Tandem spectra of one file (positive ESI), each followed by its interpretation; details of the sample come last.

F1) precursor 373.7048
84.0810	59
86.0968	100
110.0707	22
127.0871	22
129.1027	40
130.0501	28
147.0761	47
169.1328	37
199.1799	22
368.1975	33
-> Fragments with one fitting formula: 147.0761 C5H11N2O3+, 130.0501 C5H8NO3+, 127.0871 C6H11N2O+, 110.0707 C5H8N3+, 86.0968 C5H12N+, 84.0810 C5H10N+. Commonly read as 110.0707 (histidine immonium), 86.0968 (leucine or isoleucine immonium), 84.0810 (lysine or pipecolate immonium), though other structures fit. RT 2.1 min.

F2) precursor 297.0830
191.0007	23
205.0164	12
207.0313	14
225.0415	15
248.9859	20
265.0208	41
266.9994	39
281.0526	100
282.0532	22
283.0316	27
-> Reads as siloxane background ion. RT 2.7 min.

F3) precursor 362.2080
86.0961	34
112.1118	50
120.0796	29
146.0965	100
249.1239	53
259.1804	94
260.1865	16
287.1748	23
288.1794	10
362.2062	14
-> Likely formula C19H27N3O4 ([M+H]+, ion C19H28N3O4+). Likely class: Carboxylic acids and derivatives. RT 2.8 min.
Annotated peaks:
- 86.0961 C5H12N+
- 112.1118 C7H14N+
- 146.0965 C10H12N+
- 249.1239 C13H17N2O3+
- 259.1804 C16H23N2O+
- 287.1748 C17H23N2O2+
- 362.2062 precursor

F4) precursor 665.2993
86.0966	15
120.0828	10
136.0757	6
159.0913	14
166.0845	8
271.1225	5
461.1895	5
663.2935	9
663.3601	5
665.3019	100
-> Fragments with one fitting formula: 159.0913 C10H11N2+, 86.0966 C5H12N+. Commonly read as 159.0913 (tryptophan immonium), 86.0966 (leucine or isoleucine immonium), though other structures fit. RT 2.9 min.

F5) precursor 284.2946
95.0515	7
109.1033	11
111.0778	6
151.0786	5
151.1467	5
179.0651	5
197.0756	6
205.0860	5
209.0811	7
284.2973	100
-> Ion formula probably C18H38NO+. RT 7.2 min.

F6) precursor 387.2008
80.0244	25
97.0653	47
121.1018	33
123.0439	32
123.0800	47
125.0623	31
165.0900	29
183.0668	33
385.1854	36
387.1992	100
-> Fragments with one fitting formula: 121.1018 C9H13+, 97.0653 C6H9O+. RT 9.6 min.

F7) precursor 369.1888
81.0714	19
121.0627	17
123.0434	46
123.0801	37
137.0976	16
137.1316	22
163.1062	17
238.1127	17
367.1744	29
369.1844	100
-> No confident match or formula. RT 9.8 min.

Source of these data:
Organism or sample type: Slackia isoflavoniconvertens
Acquired on: maXis
Preparation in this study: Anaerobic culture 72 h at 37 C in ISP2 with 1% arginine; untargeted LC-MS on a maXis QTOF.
Setting: anaerobic, 37 C
Medium: ISP2 with 1% arginine
Strain: OB21GAM31
Time: 72 h
Method: maXis
Dataset: UCSF E lenta cultures of 30 isolates
